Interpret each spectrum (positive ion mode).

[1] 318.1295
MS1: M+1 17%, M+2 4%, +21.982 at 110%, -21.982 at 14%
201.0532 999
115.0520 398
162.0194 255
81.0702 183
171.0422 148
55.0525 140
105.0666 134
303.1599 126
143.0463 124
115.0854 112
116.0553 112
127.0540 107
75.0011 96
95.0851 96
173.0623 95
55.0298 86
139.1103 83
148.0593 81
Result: Best ion formula, uncertain: C17H20NO5+. Retention 619 s. Energy setting: 20.
Peaks:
  55.0525: C4H7+
  81.0702: C6H9+
  95.0851: C7H11+
  115.0520: C9H7+
  127.0540: C10H7+
  139.1103: C9H15O+
  148.0593: C5H10NO4+
  171.0422: C11H7O2+
  201.0532: C12H9O3+
Structure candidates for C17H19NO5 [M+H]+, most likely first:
  CC(C)C(NC(=O)C=CC=Cc1ccc2c(c1)OCO2)C(=O)O: 0.14
  something else: 0.86

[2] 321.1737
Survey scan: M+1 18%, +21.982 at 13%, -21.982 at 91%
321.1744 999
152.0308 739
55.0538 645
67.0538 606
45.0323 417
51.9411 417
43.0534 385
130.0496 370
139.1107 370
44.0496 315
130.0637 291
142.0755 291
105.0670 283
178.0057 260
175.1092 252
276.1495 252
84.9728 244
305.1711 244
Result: Best ion formula, uncertain: C15H26N2NaO4+. This ion alone may not settle the call. Retention 614 s. Energy setting: 20.
Peaks:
  43.0534: C3H7+
  44.0496: C2H6N+
  45.0323: C2H5O+
  55.0538: C4H7+
  67.0538: C5H7+
  130.0496: C5H8NO3+
  139.1107: C9H15O+
  152.0308: C5H7NNaO3+
  321.1744: precursor

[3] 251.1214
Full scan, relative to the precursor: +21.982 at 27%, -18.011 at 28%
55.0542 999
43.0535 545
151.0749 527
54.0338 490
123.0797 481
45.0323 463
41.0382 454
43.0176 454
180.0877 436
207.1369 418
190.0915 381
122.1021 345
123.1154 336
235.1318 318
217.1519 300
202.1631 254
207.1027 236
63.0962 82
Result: Low-mass fragments fit 55.0542 C4H7+, 54.0338 C3H4N+, 45.0323 C2H5O+, 43.0535 C3H7+, 43.0176 C2H3O+, 41.0382 C3H5+. Formula candidates: C9H19N2O6+, score 0.10. Retention 615 s. Energy setting: 20.

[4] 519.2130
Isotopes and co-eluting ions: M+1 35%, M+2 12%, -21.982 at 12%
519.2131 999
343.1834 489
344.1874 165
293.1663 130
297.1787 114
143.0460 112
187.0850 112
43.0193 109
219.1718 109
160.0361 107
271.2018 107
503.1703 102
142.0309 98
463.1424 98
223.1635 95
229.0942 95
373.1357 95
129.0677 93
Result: Best ion formula, uncertain: C25H36NaO10+. A better scan would help confirm this. Retention 619 s. Energy setting: 20.

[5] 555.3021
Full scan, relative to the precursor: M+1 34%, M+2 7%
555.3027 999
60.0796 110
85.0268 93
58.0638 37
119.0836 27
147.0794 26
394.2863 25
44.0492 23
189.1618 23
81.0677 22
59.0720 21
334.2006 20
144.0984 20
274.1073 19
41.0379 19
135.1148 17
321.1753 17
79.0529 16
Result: Low-mass fragments fit 60.0796 C3H10N+, 58.0638 C3H8N+, 44.0492 C2H6N+, 41.0379 C3H5+. Retention 610 s. Energy setting: 20.

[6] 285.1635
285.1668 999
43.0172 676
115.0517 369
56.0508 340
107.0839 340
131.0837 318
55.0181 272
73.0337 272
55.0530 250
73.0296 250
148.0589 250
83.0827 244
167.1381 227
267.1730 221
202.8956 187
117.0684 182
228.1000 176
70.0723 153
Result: Low-mass fragments fit 73.0296 C3H5O2+, 56.0508 C3H6N+, 55.0530 C4H7+, 55.0181 C3H3O+, 43.0172 C2H3O+. Retention 611 s. Energy setting: 20.

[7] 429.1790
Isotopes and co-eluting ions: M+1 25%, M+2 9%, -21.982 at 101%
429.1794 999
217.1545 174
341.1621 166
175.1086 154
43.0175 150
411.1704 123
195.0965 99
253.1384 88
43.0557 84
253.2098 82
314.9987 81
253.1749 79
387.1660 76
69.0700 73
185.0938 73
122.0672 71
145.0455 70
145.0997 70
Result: Mass differences fit H2O to 411.1704, C2H2O to 387.1660. Low-mass fragments fit 69.0700 C5H9+, 43.0557 C3H7+, 43.0175 C2H3O+. Retention 612 s. Energy setting: 20.

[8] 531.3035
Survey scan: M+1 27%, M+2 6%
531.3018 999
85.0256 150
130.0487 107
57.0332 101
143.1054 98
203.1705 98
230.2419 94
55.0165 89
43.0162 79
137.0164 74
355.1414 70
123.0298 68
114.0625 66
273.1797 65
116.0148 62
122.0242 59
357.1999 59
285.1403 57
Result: Low-mass fragments fit 57.0332 C3H5O+, 55.0165 C3H3O+, 43.0162 C2H3O+. Retention 613 s. Energy setting: 20.

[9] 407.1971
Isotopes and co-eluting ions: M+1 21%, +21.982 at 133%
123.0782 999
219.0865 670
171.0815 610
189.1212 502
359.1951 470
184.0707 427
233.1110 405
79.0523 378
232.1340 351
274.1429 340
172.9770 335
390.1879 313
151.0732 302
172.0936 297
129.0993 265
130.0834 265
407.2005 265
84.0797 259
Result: Mass differences fit CH4S to 359.1951. Low-mass fragments fit 84.0797 C5H10N+. Possible markers: 84.0797 (lysine or pipecolate immonium). Retention 613 s. Energy setting: 20.

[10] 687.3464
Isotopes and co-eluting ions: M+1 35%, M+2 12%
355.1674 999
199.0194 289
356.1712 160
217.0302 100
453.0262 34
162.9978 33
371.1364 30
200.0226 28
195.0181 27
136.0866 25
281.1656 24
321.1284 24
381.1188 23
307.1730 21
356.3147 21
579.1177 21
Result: Best ion formula, uncertain: C32H56NaO14+. Class: Organooxygen compounds. Retention 613 s. Energy setting: 20.
Peaks:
  199.0194: C6H8NaO6+
  217.0302: C6H10NaO7+

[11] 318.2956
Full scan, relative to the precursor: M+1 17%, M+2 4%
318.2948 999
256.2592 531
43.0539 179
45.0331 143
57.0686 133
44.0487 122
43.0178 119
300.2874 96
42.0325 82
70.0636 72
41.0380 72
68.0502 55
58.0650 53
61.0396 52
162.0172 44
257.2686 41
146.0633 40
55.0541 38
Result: Composition C18H40NO3+; not identified further. A better scan would help confirm this. Retention 610 s. Energy setting: 20.
Peaks:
  41.0380: C3H5+
  42.0325: C2H4N+
  43.0178: C2H3O+
  43.0539: C3H7+
  44.0487: C2H6N+
  45.0331: C2H5O+
  55.0541: C4H7+
  57.0686: C4H9+
  58.0650: C3H8N+
  68.0502: C4H6N+
  70.0636: C4H8N+
  256.2592: C16H34NO+
  300.2874: C18H38NO2+
  318.2948: precursor

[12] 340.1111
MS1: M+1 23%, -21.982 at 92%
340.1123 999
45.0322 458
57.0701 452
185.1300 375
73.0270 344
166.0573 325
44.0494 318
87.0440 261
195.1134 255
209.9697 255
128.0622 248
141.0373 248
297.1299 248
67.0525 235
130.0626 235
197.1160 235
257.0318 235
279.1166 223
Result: Best ion formula, uncertain: C17H19NNaO5+. This ion alone may not settle the call. Retention 619 s. Energy setting: 20.
Peaks:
  44.0494: C2H6N+
  45.0322: C2H5O+
  57.0701: C4H9+
  73.0270: C3H5O2+
  87.0440: C4H7O2+
  197.1160: C11H17O3+
  340.1123: precursor

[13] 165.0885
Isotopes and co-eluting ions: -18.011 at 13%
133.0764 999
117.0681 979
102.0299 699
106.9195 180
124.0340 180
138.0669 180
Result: Best ion formula, uncertain: C10H13O2+. A better scan would help confirm this. Much of the strong signal is not assigned to this ion. Retention 619 s. Energy setting: 20.

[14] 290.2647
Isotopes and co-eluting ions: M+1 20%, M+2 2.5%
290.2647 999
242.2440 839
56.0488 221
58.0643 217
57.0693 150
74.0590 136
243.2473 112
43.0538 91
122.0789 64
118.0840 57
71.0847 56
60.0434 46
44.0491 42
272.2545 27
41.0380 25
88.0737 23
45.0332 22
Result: C16H36NO3+; most likely C16H35NO3 as [M+H]+. No structure assigned. Class: Organonitrogen compounds. Retention 615 s. Energy setting: 20.
Peaks:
  43.0538: C3H7+
  44.0491: C2H6N+
  56.0488: C3H6N+
  57.0693: C4H9+
  58.0643: C3H8N+
  60.0434: C2H6NO+
  71.0847: C5H11+
  74.0590: C3H8NO+
  118.0840: C5H12NO2+
  122.0789: C4H12NO3+
  242.2440: C15H32NO+
  290.2647: precursor
Structure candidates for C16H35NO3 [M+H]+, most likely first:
  N,N-bis(2-hydroxyethyl)dodecan-1-amine oxide, CCCCCCCCCCCC[N+]([O-])(CCO)CCO: 0.49
  something else: 0.51

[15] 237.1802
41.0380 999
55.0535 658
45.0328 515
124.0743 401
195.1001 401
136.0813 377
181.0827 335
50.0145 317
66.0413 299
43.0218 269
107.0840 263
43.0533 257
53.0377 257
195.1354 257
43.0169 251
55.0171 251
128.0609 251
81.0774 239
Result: Low-mass fragments fit 55.0535 C4H7+, 45.0328 C2H5O+, 43.0533 C3H7+, 43.0169 C2H3O+, 41.0380 C3H5+. Formula candidates: C10H25N2O4+, score 0.48. The spectrum may be mixed. Retention 611 s. Energy setting: 20.

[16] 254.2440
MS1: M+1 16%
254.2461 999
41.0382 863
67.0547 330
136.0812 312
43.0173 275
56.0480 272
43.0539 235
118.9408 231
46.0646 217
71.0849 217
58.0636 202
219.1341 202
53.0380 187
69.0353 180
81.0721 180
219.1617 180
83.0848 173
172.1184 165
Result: Composition C16H32NO+; not identified further. A better scan would help confirm this. Retention 617 s. Energy setting: 20.
Peaks:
  41.0382: C3H5+
  43.0173: C2H3O+
  43.0539: C3H7+
  46.0646: C2H8N+
  53.0380: C4H5+
  56.0480: C3H6N+
  58.0636: C3H8N+
  67.0547: C5H7+
  71.0849: C5H11+
  83.0848: C6H11+
  254.2461: precursor

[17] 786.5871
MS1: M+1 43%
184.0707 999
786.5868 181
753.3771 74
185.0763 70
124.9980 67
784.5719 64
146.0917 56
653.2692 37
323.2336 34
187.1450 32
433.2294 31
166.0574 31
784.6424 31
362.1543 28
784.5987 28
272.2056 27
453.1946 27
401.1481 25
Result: Best ion formula, uncertain: C44H85NO8P+. Class: Glycerophospholipids. A better scan would help confirm this. Retention 619 s. Energy setting: 20.
Peaks:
  124.9980: C2H6O4P+
  184.0707: C5H15NO4P+

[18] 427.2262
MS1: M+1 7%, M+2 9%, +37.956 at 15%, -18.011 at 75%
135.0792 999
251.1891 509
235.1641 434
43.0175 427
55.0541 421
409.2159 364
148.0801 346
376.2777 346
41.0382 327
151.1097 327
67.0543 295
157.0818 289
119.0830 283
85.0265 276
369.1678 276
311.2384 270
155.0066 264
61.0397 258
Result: Mass differences fit H2O to 409.2159. Low-mass fragments fit 55.0541 C4H7+, 43.0175 C2H3O+, 41.0382 C3H5+. Retention 621 s. Energy setting: 20.

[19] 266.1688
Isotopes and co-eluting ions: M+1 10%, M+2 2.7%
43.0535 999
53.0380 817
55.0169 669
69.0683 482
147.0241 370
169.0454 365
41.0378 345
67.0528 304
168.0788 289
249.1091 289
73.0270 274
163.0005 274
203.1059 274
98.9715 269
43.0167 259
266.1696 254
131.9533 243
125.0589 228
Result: Low-mass fragments fit 73.0270 C3H5O2+, 69.0683 C5H9+, 55.0169 C3H3O+, 43.0535 C3H7+, 43.0167 C2H3O+, 41.0378 C3H5+. Formula candidates: C10H24N3O5+, score 0.15. Retention 621 s. Energy setting: 20.

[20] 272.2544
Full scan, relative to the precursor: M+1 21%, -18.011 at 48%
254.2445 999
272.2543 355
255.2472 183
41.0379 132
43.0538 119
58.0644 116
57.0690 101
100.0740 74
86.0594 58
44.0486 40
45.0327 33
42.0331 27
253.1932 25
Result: Best ion formula, uncertain: C16H34NO2+. Retention 620 s. Energy setting: 20.
Peaks:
  41.0379: C3H5+
  43.0538: C3H7+
  57.0690: C4H9+
  58.0644: C3H8N+
  86.0594: C4H8NO+
  100.0740: C5H10NO+
  254.2445: C16H32NO+
  272.2543: precursor

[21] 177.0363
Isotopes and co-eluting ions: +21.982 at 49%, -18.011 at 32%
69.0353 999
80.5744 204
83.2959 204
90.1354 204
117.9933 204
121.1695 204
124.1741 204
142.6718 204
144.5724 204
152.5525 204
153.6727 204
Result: Best ion formula, uncertain: C6H9O6+. A better scan would help confirm this. Much of the strong signal is not assigned to this ion. Retention 613 s. Energy setting: 20.

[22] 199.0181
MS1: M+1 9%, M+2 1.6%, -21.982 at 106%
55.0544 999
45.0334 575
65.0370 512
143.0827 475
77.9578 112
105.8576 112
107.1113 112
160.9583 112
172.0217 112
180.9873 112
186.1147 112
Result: Best ion formula, uncertain: C6H8NaO6+. This ion alone may not settle the call. Retention 617 s. Energy setting: 20.
Peaks:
  45.0334: C2H5O+

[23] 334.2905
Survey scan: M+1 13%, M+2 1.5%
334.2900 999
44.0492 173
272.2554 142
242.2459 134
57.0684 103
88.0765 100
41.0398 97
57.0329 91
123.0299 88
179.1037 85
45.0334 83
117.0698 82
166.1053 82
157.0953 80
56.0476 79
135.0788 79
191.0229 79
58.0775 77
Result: Low-mass fragments fit 88.0765 C4H10NO+, 57.0684 C4H9+, 57.0329 C3H5O+, 56.0476 C3H6N+, 45.0334 C2H5O+, 44.0492 C2H6N+, 41.0398 C3H5+. Formula candidates: C18H40NO4+, score 0.30. Retention 615 s. Energy setting: 20.

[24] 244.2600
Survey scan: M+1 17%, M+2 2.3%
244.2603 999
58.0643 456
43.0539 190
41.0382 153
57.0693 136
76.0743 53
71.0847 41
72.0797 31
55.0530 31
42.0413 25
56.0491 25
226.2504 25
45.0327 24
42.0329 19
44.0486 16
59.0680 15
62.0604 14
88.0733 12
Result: Composition C15H34NO+; not identified further. A better scan would help confirm this. Retention 616 s. Energy setting: 20.
Peaks:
  41.0382: C3H5+
  42.0329: C2H4N+
  43.0539: C3H7+
  45.0327: C2H5O+
  55.0530: C4H7+
  56.0491: C3H6N+
  57.0693: C4H9+
  58.0643: C3H8N+
  71.0847: C5H11+
  72.0797: C4H10N+
  76.0743: C3H10NO+
  226.2504: C15H32N+
  244.2603: precursor

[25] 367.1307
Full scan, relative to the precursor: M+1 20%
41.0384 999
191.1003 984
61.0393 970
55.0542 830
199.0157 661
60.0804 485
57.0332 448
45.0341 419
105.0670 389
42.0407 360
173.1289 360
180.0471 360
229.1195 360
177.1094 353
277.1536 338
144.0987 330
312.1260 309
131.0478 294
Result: Mass differences fit C6H8O6 to 191.1003. Low-mass fragments fit 60.0804 C3H10N+, 57.0332 C3H5O+, 55.0542 C4H7+, 45.0341 C2H5O+, 41.0384 C3H5+. Formula candidates: C17H23N2O5S+, score 0.17. Retention 614 s. Energy setting: 20.

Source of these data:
Organism or sample type: Homo sapiens
Instrument: Bruker TIMS tof MS
Sample: extract: FASP filtrate; material: urine; factor: Metabolite peak Area; chromatography: Reversed phase; Bruker Intensity Solo 1.8 C18-2 (2.1 × 100 mm 1.8 μm 90 Å); sample source: Urine
Dataset: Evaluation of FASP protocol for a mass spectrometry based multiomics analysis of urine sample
